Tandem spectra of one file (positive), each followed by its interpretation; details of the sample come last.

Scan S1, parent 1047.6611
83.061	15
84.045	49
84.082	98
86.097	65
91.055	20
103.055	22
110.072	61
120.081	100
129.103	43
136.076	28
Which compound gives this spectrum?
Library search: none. No confident formula. Small ions: 136.076 C8H10NO+, 129.103 C6H13N2O+, 120.081 C8H10N+, 110.072 C5H8N3+, 103.055 C8H7+, 91.055 C7H7+, 86.097 C5H12N+, 84.082 C5H10N+, 84.045 C4H6NO+, 83.061 C4H7N2+. Often a marker: 136.076 (tyrosine immonium), 120.081 (phenylalanine immonium), 110.072 (histidine immonium); isomers are possible. tR 148 s.

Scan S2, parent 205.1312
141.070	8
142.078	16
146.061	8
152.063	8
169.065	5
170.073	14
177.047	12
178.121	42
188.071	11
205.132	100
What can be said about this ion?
Tentative composition C10H18N2NaO+. A better scan would help confirm this. tR 153 s.

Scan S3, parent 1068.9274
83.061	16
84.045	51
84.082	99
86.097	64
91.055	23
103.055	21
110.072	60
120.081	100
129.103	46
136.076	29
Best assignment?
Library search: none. No confident formula. Small ions: 136.076 C8H10NO+, 129.103 C6H13N2O+, 120.081 C8H10N+, 110.072 C5H8N3+, 103.055 C8H7+, 91.055 C7H7+, 86.097 C5H12N+, 84.082 C5H10N+, 84.045 C4H6NO+, 83.061 C4H7N2+. Often a marker: 136.076 (tyrosine immonium), 120.081 (phenylalanine immonium), 110.072 (histidine immonium); isomers are possible. tR 149 s.

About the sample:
Sample origin: Mus musculus
Mass spectrometer: Q Exactive Plus
Preparation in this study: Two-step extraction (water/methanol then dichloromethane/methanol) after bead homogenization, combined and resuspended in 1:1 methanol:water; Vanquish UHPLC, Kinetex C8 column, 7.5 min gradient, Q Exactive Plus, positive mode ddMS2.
Health: influenza
Extract: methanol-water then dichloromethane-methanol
Material: plasma
Method: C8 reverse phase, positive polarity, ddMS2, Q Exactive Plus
Treatment: influenza A virus infection
Latitude and longitude as deposited: 35.19 N, 97.44 W
Study: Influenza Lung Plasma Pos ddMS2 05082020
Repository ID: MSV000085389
